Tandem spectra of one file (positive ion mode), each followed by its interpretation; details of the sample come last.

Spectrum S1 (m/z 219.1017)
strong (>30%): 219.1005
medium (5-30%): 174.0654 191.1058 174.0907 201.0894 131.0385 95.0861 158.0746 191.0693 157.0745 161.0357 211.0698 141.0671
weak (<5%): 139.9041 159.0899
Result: Tentative composition C13H15O3+. This scan alone may not settle the call. RT = 2.8 min

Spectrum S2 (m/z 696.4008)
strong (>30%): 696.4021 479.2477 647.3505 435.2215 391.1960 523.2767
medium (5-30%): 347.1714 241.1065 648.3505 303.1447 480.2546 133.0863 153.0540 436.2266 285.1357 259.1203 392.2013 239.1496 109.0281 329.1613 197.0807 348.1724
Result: Unknown. RT = 2.8 min

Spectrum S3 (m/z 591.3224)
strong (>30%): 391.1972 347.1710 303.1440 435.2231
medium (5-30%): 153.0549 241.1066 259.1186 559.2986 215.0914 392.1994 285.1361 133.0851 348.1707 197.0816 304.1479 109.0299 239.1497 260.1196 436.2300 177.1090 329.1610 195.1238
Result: Losses from the precursor: CH4O to 559.2986. RT = 2.6 min

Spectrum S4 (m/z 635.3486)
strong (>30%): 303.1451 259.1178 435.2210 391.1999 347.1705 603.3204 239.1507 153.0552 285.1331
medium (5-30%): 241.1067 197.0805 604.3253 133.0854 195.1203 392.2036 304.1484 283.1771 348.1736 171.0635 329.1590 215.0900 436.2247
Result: Losses from the precursor: CH4O to 603.3204. Ranked ion formulas (unconfirmed): C31H55O11S+ (score 0.09, explains 100%). RT = 2.7 min

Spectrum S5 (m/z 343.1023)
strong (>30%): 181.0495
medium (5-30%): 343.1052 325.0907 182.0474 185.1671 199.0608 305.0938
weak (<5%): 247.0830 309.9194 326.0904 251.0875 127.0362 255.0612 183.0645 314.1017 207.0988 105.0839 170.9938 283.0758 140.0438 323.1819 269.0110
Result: Tentative composition C15H19O9+. (p = 0.57). RT = 2.9 min.
Annotated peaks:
- 181.0495 C9H9O4+ loss of C6H10O5
- 199.0608 C9H11O5+ loss of C6H8O4
- 247.0830 C10H15O7+ loss of C5H4O2
- 325.0907 C15H17O8+ loss of H2O
- 343.1052 precursor

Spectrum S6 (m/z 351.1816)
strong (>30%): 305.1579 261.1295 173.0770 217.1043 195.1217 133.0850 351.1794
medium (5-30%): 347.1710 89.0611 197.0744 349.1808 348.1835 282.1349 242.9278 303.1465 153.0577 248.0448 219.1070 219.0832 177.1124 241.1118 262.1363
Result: Tentative composition C19H27O6+. This spectrum alone may not be enough to confirm it. Much of the strong signal is not assigned to this ion. RT = 2.8 min

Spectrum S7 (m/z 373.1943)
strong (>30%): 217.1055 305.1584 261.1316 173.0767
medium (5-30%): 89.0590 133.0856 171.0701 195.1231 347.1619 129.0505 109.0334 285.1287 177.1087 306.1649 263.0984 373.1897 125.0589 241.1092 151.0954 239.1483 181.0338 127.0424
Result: Small ions: 89.0590 C4H9O2+. Commonly read as 89.0590 (polyethylene glycol unit), though other structures fit. RT = 2.9 min

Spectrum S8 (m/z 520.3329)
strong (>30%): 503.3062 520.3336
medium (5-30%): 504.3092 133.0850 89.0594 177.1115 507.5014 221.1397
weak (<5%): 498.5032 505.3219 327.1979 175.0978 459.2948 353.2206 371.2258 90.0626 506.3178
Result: [M+NH4]+ of C22H46O12, probably undecaethylene glycol, OCCOCCOCCOCCOCCOCCOCCOCCOCCOCCOCCO. Class: Organooxygen compounds. (p = 0.84). RT = 2.8 min.
Ranked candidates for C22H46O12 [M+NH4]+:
- 84% undecaethylene glycol, OCCOCCOCCOCCOCCOCCOCCOCCOCCOCCOCCO
- 16% other
Annotated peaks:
- 89.0594 C4H9O2+ from *CCOCCO
- 133.0850 C6H13O3+ from *CCOCCOCCO
- 177.1115 C8H17O4+ from *CCOCCOCCOCCO
- 221.1397 C10H21O5+ from *CCOCCOCCOCCOCCO
- 503.3062 C22H47O12+ loss of NH3
- 520.3336 precursor

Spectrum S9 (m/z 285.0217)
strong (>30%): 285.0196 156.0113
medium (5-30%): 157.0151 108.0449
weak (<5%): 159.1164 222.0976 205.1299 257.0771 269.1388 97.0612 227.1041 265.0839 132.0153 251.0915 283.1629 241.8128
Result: Tentatively Sulfachloropyridazine, Nc1ccc(S(=O)(=O)Nc2ccc(Cl)nn2)cc1 (C10H9ClN4O2S, [M+H]+). Class: Benzene and substituted derivatives. This scan alone may not settle the call. (p = 0.54). RT = 2.7 min.
Ranked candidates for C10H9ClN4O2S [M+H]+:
- 54% Sulfachloropyridazine, Nc1ccc(S(=O)(=O)Nc2ccc(Cl)nn2)cc1
- 30% Sulfaclozine, Nc1ccc(S(=O)(=O)Nc2cncc(Cl)n2)cc1
- 16% other
Annotated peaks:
- 108.0449 C6H6NO+ loss of C4H4ClN3OS
- 156.0113 C6H6NO2S+ loss of C4H4ClN3
- 285.0196 precursor

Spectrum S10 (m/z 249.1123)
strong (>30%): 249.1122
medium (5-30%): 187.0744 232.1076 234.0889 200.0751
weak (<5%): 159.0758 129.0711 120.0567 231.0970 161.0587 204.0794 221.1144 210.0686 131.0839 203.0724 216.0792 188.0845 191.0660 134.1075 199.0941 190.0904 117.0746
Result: Tentative composition C14H17O4+. (p = 0.81). RT = 2.9 min.
Annotated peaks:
- 129.0711 C10H9+ loss of C4H8O4
- 131.0839 C10H11+ loss of C4H6O4
- 161.0587 C10H9O2+ loss of C4H8O2
- 187.0744 C12H11O2+ loss of C2H6O2
- 203.0724 C12H11O3+ loss of C2H6O
- 249.1122 precursor

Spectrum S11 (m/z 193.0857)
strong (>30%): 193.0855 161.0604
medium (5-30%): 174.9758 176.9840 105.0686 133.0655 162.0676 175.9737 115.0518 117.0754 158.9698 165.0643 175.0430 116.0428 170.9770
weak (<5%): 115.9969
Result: Likely formula C11H12O3 ([M+H]+, ion C11H13O3+). (p = 0.87). RT = 2.6 min.
Ranked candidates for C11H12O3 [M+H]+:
- 28% methyl 4-methoxycinnamate, COC(=O)C=Cc1ccc(OC)cc1
- 4% methyl 5-oxotetracyclo[4.3.0.02,4.03,8]nonane-4-carboxylate, COC(=O)C12C(=O)C3CC4CC3C1C42
- 68% other
Annotated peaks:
- 105.0686 C8H9+ loss of C3H4O3
- 133.0655 C9H9O+ loss of C2H4O2
- 161.0604 C10H9O2+ loss of CH4O
- 193.0855 precursor

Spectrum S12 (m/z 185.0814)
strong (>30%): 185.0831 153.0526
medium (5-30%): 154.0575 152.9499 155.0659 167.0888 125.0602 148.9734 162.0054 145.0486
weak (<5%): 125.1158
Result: Likely formula C9H12O4 ([M+H]+, ion C9H13O4+). RT = 2.7 min

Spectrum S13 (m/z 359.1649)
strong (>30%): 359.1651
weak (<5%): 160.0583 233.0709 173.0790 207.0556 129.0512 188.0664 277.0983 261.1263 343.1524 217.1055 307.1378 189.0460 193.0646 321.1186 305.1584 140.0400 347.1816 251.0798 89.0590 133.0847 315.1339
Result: Small ions: 89.0590 C4H9O2+. Commonly read as 89.0590 (polyethylene glycol unit), though other structures fit. RT = 2.8 min

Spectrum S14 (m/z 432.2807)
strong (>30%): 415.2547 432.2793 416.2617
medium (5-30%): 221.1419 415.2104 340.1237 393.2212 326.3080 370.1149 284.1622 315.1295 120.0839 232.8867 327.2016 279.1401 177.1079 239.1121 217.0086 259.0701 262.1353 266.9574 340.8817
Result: Tentative composition C18H42NO10+. This scan alone may not settle the call. RT = 2.6 min

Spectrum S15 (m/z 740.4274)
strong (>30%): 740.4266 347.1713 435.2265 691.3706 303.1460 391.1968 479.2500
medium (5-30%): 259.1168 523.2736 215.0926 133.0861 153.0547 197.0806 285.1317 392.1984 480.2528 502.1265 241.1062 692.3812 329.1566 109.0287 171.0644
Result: Ranked ion formulas (unconfirmed): C38H62NO13+ (score 0.09, explains 96%). RT = 2.9 min

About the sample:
Species: Homo sapiens
Mass spectrometer: maXis
Sample metadata: material: facial skin swab; method: C18 reverse phase, ESI positive, maXis; clinical group: healthy; extract: ethanol-water 1:1
Dataset: Shiseido skin samples
